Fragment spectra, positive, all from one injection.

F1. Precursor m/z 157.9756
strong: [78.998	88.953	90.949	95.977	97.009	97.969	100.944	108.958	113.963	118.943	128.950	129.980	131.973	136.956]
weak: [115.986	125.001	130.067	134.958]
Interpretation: Likely inorganic or metal-containing ion. It comes off at 1.3 min.

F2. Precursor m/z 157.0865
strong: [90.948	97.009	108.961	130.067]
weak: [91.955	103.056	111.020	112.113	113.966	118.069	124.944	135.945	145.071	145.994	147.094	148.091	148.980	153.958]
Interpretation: Best ion formula, uncertain: C8H13O3+. Another ion of the same compound would help confirm this. Much of the strong signal is not assigned to this ion. It comes off at 2.3 min.

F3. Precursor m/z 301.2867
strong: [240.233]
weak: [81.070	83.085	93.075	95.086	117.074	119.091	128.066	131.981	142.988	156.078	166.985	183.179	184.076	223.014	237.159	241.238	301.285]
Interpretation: Best ion formula, uncertain: C17H37N2O2+. It comes off at 3.0 min.
Annotated peaks: m/z 81.070 C6H9+; m/z 83.085 C6H11+; m/z 95.086 C7H11+; m/z 240.233 C15H30NO+ (C2H7NO lost); m/z 301.285 C17H37N2O2+ precursor
Chance of each structure: lauramidopropyl dimethylamine oxide, CCCCCCCCCCCC(=O)NCCC[N+](C)(C)[O-] as [M+H]+, p=0.39; 3-(dodecanoylamino)propyl-hydroxy-dimethylazanium, CCCCCCCCCCCC(=O)NCCC[N+](C)(C)O as [M]+, p=0.04; N-[3-(1-hydroxyethylamino)propyl]dodecanamide, CCCCCCCCCCCC(=O)NCCCNC(C)O as [M+H]+, p=0.03; none of these, p=0.54

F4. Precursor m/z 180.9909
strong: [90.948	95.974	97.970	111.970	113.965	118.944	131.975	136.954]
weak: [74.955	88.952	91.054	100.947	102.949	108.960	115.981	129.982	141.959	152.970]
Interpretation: Likely inorganic or metal-containing ion. It comes off at 2.3 min.

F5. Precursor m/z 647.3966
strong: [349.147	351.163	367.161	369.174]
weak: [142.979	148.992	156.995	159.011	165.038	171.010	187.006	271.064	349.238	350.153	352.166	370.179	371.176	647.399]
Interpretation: Best ion formula, uncertain: C33H60O10P+. Another ion of the same compound would help confirm this. It comes off at 3.8 min.
Annotated peaks: m/z 271.064 C15H11O5+; m/z 349.238 C21H33O4+; m/z 369.174 C15H30O8P+; m/z 647.399 C33H60O10P+ precursor

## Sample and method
Instrument: maXis
Study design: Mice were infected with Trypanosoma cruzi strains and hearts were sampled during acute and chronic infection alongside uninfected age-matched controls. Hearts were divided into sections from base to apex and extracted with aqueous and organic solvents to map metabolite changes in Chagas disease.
Preparation in this study: Two-step extraction: 50% methanol then 3:1 dichloromethane:methanol. Kinetex C8 50x2.1 mm column, water and acetonitrile with 0.1% formic acid, maXis QTOF mass spectrometer.
Run type: pooled QC
Data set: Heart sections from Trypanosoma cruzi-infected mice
